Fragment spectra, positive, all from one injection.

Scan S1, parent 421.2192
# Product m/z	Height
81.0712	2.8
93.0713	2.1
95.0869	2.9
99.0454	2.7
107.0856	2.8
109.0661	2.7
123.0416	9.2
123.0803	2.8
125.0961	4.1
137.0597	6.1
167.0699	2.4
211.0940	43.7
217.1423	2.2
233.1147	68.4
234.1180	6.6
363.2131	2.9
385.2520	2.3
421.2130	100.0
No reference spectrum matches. Ranked ion formulas (unconfirmed): C21H34NaO7+ (68% of fragment height). Fragments with one fitting formula: 137.0597 C8H9O2+. Observed at 306 s.

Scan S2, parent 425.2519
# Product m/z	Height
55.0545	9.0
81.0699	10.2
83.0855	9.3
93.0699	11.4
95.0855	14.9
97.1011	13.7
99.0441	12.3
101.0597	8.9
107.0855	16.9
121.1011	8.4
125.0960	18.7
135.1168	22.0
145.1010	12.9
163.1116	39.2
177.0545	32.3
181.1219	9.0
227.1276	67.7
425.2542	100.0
Ion C23H37O7+, likely [M+H]+ of C23H36O7; structure open. (p = 0.74). Observed at 306 s.
Annotated peaks: 55.0545 C4H7+; 81.0699 C6H9+; 83.0855 C6H11+; 93.0699 C7H9+; 95.0855 C7H11+; 97.1011 C7H13+; 99.0441 C5H7O2+; 101.0597 C5H9O2+; 107.0855 C8H11+; 121.1011 C9H13+; 135.1168 C10H15+; 145.1010 C11H13+; 163.1116 C11H15O+; 177.0545 C10H9O3+; 181.1219 C11H17O2+; 227.1276 C12H19O4+; 425.2542 precursor

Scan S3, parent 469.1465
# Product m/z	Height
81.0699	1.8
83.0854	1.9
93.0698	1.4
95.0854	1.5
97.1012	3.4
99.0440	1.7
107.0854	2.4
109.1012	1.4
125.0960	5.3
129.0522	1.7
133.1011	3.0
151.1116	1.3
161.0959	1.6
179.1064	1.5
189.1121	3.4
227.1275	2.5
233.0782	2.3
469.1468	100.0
Best ion formula, uncertain: C23H26NaO9+. (p = 0.67). Observed at 307 s.
Annotated peaks: 81.0699 C6H9+; 83.0854 C6H11+; 93.0698 C7H9+; 95.0854 C7H11+; 97.1012 C7H13+; 99.0440 C5H7O2+; 107.0854 C8H11+; 109.1012 C8H13+; 129.0522 C4H10NaO3+; 133.1011 C10H13+; 151.1116 C10H15O+; 161.0959 C11H13O+; 179.1064 C11H15O2+; 189.1121 C9H17O4+; 227.1275 C12H19O4+; 233.0782 C11H14NaO4+; 469.1468 precursor

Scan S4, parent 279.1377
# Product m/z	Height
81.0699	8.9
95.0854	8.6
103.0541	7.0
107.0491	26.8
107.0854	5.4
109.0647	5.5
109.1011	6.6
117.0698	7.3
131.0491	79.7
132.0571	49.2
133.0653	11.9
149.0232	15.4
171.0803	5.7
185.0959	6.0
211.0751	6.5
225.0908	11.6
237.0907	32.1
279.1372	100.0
Best ion formula, uncertain: C19H19O2+. (p = 0.68). Observed at 307 s.
Annotated peaks: 81.0699 C6H9+; 95.0854 C7H11+; 103.0541 C8H7+; 107.0491 C7H7O+; 107.0854 C8H11+; 109.0647 C7H9O+; 109.1011 C8H13+; 117.0698 C9H9+; 131.0491 C9H7O+; 132.0571 C9H8O+•; 133.0653 C9H9O+; 171.0803 C12H11O+; 185.0959 C13H13O+ loss of C6H6O; 211.0751 C14H11O2+ loss of C5H8; 225.0908 C15H13O2+ loss of C4H6; 237.0907 C16H13O2+ loss of C3H6; 279.1372 precursor

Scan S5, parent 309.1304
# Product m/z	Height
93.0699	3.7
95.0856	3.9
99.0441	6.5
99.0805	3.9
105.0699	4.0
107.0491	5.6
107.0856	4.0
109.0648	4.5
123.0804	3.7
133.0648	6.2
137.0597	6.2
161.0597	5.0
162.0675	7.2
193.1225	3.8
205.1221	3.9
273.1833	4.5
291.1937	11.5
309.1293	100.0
Composition C14H22NaO6+; not identified further. This ion alone may not settle the call. (p = 0.94). Observed at 308 s.
Annotated peaks: 93.0699 C7H9+; 95.0856 C7H11+; 99.0441 C5H7O2+; 99.0805 C6H11O+; 105.0699 C8H9+; 107.0491 C7H7O+; 107.0856 C8H11+; 109.0648 C7H9O+; 123.0804 C8H11O+; 133.0648 C9H9O+; 137.0597 C8H9O2+; 161.0597 C10H9O2+; 162.0675 C10H10O2+•; 193.1225 C12H17O2+; 205.1221 C13H17O2+; 309.1293 precursor

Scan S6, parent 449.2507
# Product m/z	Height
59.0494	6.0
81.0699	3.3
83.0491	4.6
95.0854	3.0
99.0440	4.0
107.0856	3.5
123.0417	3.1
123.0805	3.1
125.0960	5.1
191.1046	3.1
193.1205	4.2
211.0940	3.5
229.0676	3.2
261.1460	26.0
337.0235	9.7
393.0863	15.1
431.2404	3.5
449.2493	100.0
Ion C23H38NaO7+, likely [M+Na]+ of C23H38O7; structure open. (p = 0.80). Observed at 308 s.
Annotated peaks: 59.0494 C3H7O+; 81.0699 C6H9+; 83.0491 C5H7O+; 95.0854 C7H11+; 99.0440 C5H7O2+; 107.0856 C8H11+; 123.0417 C5H8NaO2+; 123.0805 C8H11O+; 191.1046 C10H16NaO2+; 193.1205 C10H18NaO2+; 211.0940 C9H16NaO4+; 229.0676 C8H14NaO6+; 261.1460 C14H22NaO3+; 431.2404 C23H36NaO6+ loss of H2O; 449.2493 precursor

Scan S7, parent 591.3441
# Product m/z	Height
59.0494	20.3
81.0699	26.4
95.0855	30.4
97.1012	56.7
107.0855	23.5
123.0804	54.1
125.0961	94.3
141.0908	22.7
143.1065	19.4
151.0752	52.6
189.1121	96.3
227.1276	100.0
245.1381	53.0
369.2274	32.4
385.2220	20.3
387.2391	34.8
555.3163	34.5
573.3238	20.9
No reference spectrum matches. No confident formula. Fragments with one fitting formula: 143.1065 C8H15O2+, 141.0908 C8H13O2+, 123.0804 C8H11O+, 107.0855 C8H11+, 97.1012 C7H13+, 95.0855 C7H11+, 81.0699 C6H9+, 59.0494 C3H7O+. Observed at 308 s.

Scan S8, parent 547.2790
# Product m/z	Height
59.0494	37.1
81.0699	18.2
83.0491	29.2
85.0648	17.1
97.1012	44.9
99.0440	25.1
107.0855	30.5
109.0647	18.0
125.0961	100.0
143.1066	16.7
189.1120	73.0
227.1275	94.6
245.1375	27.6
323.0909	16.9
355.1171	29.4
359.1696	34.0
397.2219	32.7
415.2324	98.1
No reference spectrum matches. Ranked ion formulas (unconfirmed): C24H43N4O8S+ (100% of fragment height). Fragments with one fitting formula: 143.1066 C8H15O2+, 109.0647 C7H9O+, 107.0855 C8H11+, 99.0440 C5H7O2+, 97.1012 C7H13+, 85.0648 C5H9O+, 83.0491 C5H7O+, 81.0699 C6H9+, 59.0494 C3H7O+. Observed at 308 s.

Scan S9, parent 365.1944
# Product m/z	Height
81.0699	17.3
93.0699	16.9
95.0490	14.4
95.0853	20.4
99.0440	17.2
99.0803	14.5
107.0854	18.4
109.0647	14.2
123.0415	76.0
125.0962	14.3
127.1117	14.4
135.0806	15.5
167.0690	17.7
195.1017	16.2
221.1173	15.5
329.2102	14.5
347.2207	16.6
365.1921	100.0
Best ion formula, uncertain: C18H30NaO6+. (p = 0.72). Observed at 309 s.
Annotated peaks: 81.0699 C6H9+; 93.0699 C7H9+; 95.0490 C6H7O+; 95.0853 C7H11+; 99.0440 C5H7O2+; 99.0803 C6H11O+; 107.0854 C8H11+; 109.0647 C7H9O+; 123.0415 C5H8NaO2+; 127.1117 C8H15O+; 135.0806 C9H11O+; 195.1017 C11H15O3+; 221.1173 C13H17O3+; 365.1921 precursor

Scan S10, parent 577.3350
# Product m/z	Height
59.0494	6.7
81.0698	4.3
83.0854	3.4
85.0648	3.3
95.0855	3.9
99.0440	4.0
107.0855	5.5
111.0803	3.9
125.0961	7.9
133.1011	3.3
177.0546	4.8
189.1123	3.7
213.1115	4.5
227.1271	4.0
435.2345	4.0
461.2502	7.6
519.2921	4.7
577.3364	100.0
Best ion formula, uncertain: C30H50NaO9+. (p = 0.56). Observed at 309 s.
Annotated peaks: 59.0494 C3H7O+; 81.0698 C6H9+; 83.0854 C6H11+; 85.0648 C5H9O+; 95.0855 C7H11+; 99.0440 C5H7O2+; 107.0855 C8H11+; 111.0803 C7H11O+; 133.1011 C10H13+; 177.0546 C10H9O3+; 189.1123 C9H17O4+; 213.1115 C11H17O4+; 227.1271 C12H19O4+; 435.2345 C22H36NaO7+; 461.2502 C24H38NaO7+; 519.2921 C27H44NaO8+ loss of C3H6O; 577.3364 precursor

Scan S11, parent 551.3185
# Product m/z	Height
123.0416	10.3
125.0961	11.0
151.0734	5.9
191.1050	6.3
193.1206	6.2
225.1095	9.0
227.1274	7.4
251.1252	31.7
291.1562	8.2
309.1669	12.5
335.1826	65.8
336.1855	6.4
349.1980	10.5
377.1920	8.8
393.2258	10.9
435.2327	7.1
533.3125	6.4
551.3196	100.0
Best ion formula, uncertain: C28H48NaO9+. (p = 0.69). Observed at 310 s.
Annotated peaks: 123.0416 C5H8NaO2+; 151.0734 C7H12NaO2+; 191.1050 C10H16NaO2+; 193.1206 C10H18NaO2+; 225.1095 C10H18NaO4+; 227.1274 C12H19O4+; 251.1252 C12H20NaO4+; 291.1562 C15H24NaO4+; 309.1669 C15H26NaO5+; 335.1826 C17H28NaO5+; 349.1980 C18H30NaO5+; 377.1920 C19H30NaO6+; 551.3196 precursor

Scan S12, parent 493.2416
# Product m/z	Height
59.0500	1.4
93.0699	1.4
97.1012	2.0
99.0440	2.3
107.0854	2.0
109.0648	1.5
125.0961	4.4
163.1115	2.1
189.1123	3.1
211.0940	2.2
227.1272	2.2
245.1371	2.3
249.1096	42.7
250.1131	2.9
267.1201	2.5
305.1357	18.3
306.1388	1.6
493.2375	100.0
Ion C24H38NaO9+, likely [M+Na]+ of C24H38O9; structure open. (p = 0.86). Observed at 311 s.
Annotated peaks: 97.1012 C7H13+; 99.0440 C5H7O2+; 107.0854 C8H11+; 163.1115 C11H15O+; 189.1123 C9H17O4+; 211.0940 C9H16NaO4+; 227.1272 C12H19O4+; 249.1096 C12H18NaO4+; 267.1201 C12H20NaO5+; 305.1357 C15H22NaO5+; 493.2375 precursor

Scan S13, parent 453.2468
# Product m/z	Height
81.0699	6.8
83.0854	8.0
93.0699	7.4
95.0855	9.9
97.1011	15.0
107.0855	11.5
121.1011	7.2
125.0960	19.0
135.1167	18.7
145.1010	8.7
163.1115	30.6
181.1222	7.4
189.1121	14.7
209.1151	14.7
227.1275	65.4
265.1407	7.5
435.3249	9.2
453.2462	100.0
Best ion formula, uncertain: C24H37O8+. This ion alone may not settle the call. (p = 0.75). Observed at 311 s.
Annotated peaks: 81.0699 C6H9+; 83.0854 C6H11+; 93.0699 C7H9+; 95.0855 C7H11+; 97.1011 C7H13+; 107.0855 C8H11+; 121.1011 C9H13+; 135.1167 C10H15+; 145.1010 C11H13+; 163.1115 C11H15O+; 181.1222 C11H17O2+; 189.1121 C9H17O4+; 227.1275 C12H19O4+; 453.2462 precursor

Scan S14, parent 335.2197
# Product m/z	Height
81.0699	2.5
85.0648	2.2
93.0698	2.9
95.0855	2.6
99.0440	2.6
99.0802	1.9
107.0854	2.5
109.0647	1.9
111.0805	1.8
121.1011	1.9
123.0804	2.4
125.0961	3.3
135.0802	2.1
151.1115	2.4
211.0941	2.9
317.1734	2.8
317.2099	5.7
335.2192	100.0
Best ion formula, uncertain: C18H32NaO4+. (p = 0.56). Observed at 312 s.
Annotated peaks: 81.0699 C6H9+; 85.0648 C5H9O+; 93.0698 C7H9+; 95.0855 C7H11+; 99.0440 C5H7O2+; 99.0802 C6H11O+; 107.0854 C8H11+; 109.0647 C7H9O+; 111.0805 C7H11O+; 121.1011 C9H13+; 123.0804 C8H11O+; 135.0802 C9H11O+; 151.1115 C10H15O+; 211.0941 C9H16NaO4+; 335.2192 precursor

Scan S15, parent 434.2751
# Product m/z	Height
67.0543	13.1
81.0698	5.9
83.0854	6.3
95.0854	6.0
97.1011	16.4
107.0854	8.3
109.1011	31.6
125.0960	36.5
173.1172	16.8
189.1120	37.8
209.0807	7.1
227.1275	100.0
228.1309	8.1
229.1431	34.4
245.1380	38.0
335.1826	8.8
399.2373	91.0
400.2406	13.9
Ion C21H40NO8+, likely [M+NH4]+ of C21H36O8; structure open. (p = 0.98). Observed at 312 s.
Annotated peaks: 67.0543 C5H7+; 81.0698 C6H9+; 83.0854 C6H11+; 95.0854 C7H11+; 97.1011 C7H13+; 107.0854 C8H11+; 109.1011 C8H13+; 173.1172 C9H17O3+; 189.1120 C9H17O4+; 209.0807 C11H13O4+; 227.1275 C12H19O4+; 229.1431 C12H21O4+; 245.1380 C12H21O5+; 399.2373 C21H35O7+ loss of H2O + NH3

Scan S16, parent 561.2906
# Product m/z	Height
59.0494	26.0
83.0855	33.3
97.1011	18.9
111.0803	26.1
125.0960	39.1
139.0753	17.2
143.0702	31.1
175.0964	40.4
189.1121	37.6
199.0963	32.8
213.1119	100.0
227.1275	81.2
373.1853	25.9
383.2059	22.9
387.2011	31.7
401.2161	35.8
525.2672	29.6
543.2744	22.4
Best ion formula, uncertain: C27H45O12+. Observed at 313 s.
Annotated peaks: 59.0494 C3H7O+; 83.0855 C6H11+; 97.1011 C7H13+; 111.0803 C7H11O+; 139.0753 C8H11O2+; 143.0702 C7H11O3+; 175.0964 C8H15O4+; 189.1121 C9H17O4+; 199.0963 C10H15O4+; 213.1119 C11H17O4+; 227.1275 C12H19O4+; 373.1853 C18H29O8+; 383.2059 C20H31O7+; 387.2011 C19H31O8+; 401.2161 C20H33O8+; 525.2672 C27H41O10+ loss of 2 H2O

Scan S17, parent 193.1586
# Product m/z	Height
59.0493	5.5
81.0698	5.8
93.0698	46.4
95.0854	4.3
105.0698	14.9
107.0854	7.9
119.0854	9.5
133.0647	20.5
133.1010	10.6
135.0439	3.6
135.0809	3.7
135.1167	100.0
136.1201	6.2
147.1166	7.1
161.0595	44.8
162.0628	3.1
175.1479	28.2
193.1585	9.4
Ion C13H21O+, likely [M+H]+ of C13H20O; structure open. (p = 0.78). Observed at 313 s.
Candidates for C13H20O [M+H]+, with the chance of each: Ionone, CC(=O)C=CC1C(C)=CCCC1(C)C, p=0.05; 1-(3-methyl-6-prop-1-en-2-ylcyclohex-2-en-1-yl)propan-2-one, C=C(C)C1CCC(C)=CC1CC(C)=O, p=0.05; pseudoionone, CC(=O)C=CC=C(C)CCC=C(C)C, p=0.04; other, p=0.86
Annotated peaks: 59.0493 C3H7O+; 81.0698 C6H9+; 93.0698 C7H9+; 95.0854 C7H11+ loss of C6H10O; 105.0698 C8H9+ loss of C5H12O; 107.0854 C8H11+ loss of C5H10O; 119.0854 C9H11+ loss of C4H10O; 133.1010 C10H13+ loss of C3H8O; 135.1167 C10H15+ loss of C3H6O; 147.1166 C11H15+ loss of C2H6O; 175.1479 C13H19+ loss of H2O; 193.1585 precursor

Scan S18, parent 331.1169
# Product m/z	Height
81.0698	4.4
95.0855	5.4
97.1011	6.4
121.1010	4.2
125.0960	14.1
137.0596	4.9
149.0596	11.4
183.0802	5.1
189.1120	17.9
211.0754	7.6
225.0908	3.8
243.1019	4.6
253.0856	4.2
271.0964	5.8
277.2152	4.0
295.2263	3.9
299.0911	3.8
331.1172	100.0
Ion C18H19O6+, likely [M+H]+ of C18H18O6; structure open. A better scan would help confirm this. (p = 0.70). Observed at 313 s.
Annotated peaks: 81.0698 C6H9+; 95.0855 C7H11+; 97.1011 C7H13+; 121.1010 C9H13+; 137.0596 C8H9O2+; 149.0596 C9H9O2+; 183.0802 C13H11O+; 211.0754 C14H11O2+; 225.0908 C15H13O2+; 243.1019 C15H15O3+ loss of C3H4O3; 253.0856 C16H13O3+ loss of C2H6O3; 271.0964 C16H15O4+ loss of C2H4O2; 299.0911 C17H15O5+ loss of CH4O; 331.1172 precursor

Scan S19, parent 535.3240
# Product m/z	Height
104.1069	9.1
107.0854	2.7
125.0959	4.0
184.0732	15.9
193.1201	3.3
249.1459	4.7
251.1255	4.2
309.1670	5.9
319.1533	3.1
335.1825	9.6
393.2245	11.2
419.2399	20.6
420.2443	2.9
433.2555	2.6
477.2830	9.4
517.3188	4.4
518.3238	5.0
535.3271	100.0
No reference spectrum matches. No confident formula. Fragments with one fitting formula: 107.0854 C8H11+, 104.1069 C5H14NO+. Commonly read as 104.1069 (choline), though other structures fit. Observed at 313 s.

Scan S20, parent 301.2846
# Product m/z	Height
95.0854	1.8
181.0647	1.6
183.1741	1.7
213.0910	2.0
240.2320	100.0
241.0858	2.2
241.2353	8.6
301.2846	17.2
Likely lauramidopropyl dimethylamine oxide, CCCCCCCCCCCC(=O)NCCC[N+](C)(C)[O-] or a close isomer (C17H36N2O2, [M+H]+). Likely class: Fatty Acyls. (p = 0.76). Observed at 314 s.
Candidates for C17H36N2O2 [M+H]+, with the chance of each: lauramidopropyl dimethylamine oxide, CCCCCCCCCCCC(=O)NCCC[N+](C)(C)[O-], p=0.76; other, p=0.24
Annotated peaks: 240.2320 C15H30NO+ loss of C2H7NO; 301.2846 precursor

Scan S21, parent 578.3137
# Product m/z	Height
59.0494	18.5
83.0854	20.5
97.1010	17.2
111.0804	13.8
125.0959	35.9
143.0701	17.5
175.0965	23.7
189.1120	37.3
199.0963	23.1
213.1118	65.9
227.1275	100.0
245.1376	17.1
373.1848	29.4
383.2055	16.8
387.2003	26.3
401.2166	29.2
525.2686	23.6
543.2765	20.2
Best ion formula, uncertain: C27H48NO12+. Observed at 314 s.
Annotated peaks: 59.0494 C3H7O+; 83.0854 C6H11+; 97.1010 C7H13+; 111.0804 C7H11O+; 143.0701 C7H11O3+; 175.0965 C8H15O4+; 189.1120 C9H17O4+; 199.0963 C10H15O4+; 213.1118 C11H17O4+; 227.1275 C12H19O4+; 245.1376 C12H21O5+; 373.1848 C18H29O8+; 383.2055 C20H31O7+; 387.2003 C19H31O8+; 401.2166 C20H33O8+; 525.2686 C27H41O10+ loss of 2 H2O + NH3

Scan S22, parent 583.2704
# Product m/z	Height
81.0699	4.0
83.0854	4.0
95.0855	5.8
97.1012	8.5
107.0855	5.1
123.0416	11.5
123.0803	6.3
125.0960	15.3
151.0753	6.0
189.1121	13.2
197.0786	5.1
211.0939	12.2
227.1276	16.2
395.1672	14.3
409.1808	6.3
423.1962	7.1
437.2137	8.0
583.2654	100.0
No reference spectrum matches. No confident formula. Precursor loses C6H10O4 to 437.2137. Fragments with one fitting formula: 123.0803 C8H11O+, 107.0855 C8H11+, 97.1012 C7H13+, 95.0855 C7H11+, 83.0854 C6H11+, 81.0699 C6H9+. Observed at 314 s.

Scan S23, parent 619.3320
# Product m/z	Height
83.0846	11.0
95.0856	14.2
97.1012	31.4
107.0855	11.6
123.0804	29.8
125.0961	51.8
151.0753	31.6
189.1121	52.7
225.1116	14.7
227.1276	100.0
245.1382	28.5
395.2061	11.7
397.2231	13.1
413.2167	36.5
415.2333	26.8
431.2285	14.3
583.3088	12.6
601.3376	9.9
Best ion formula, uncertain: C30H51O13+. Observed at 315 s.
Annotated peaks: 83.0846 C6H11+; 95.0856 C7H11+; 97.1012 C7H13+; 107.0855 C8H11+; 123.0804 C8H11O+; 151.0753 C9H11O2+; 189.1121 C9H17O4+; 225.1116 C12H17O4+; 227.1276 C12H19O4+; 245.1382 C12H21O5+; 395.2061 C21H31O7+; 397.2231 C21H33O7+; 413.2167 C21H33O8+; 415.2333 C21H35O8+; 431.2285 C21H35O9+; 583.3088 C30H47O11+ loss of 2 H2O

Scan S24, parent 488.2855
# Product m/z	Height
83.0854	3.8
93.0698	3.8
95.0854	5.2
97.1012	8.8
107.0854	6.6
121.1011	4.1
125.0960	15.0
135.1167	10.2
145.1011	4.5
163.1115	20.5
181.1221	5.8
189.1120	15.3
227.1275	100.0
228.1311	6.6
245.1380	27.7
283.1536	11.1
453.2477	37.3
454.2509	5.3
Best ion formula, uncertain: C24H42NO9+. This ion alone may not settle the call. (p = 0.57). Observed at 315 s.
Annotated peaks: 95.0854 C7H11+; 97.1012 C7H13+; 107.0854 C8H11+; 121.1011 C9H13+; 135.1167 C10H15+; 145.1011 C11H13+; 163.1115 C11H15O+; 181.1221 C11H17O2+; 189.1120 C9H17O4+; 227.1275 C12H19O4+; 245.1380 C12H21O5+; 283.1536 C15H23O5+; 453.2477 C24H37O8+ loss of H2O + NH3

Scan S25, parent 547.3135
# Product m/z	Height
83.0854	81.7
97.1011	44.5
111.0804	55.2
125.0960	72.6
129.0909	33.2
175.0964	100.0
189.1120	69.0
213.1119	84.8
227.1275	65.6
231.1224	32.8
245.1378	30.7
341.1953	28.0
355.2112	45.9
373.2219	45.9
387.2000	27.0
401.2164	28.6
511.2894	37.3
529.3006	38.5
Best ion formula, uncertain: C27H47O11+. Observed at 316 s.
Annotated peaks: 83.0854 C6H11+; 97.1011 C7H13+; 111.0804 C7H11O+; 129.0909 C7H13O2+; 175.0964 C8H15O4+; 189.1120 C9H17O4+; 213.1119 C11H17O4+; 227.1275 C12H19O4+; 231.1224 C11H19O5+; 245.1378 C12H21O5+; 341.1953 C18H29O6+; 355.2112 C19H31O6+; 373.2219 C19H33O7+; 387.2000 C19H31O8+; 401.2164 C20H33O8+; 511.2894 C27H43O9+ loss of 2 H2O; 529.3006 C27H45O10+ loss of H2O

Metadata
Source given for the study: built environment
Mass spectrometer: Q Exactive
Preparation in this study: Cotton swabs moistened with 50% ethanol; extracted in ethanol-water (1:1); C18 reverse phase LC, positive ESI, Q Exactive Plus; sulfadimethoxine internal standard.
Run details: setting: office building; surface location: floor_addIfOfficeOrLab; method: C18 positive ESI Q Exactive Plus; extract: 50% ethanol; material: linoleum surface swab
Dataset: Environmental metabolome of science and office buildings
Keywords: built environment
MassIVE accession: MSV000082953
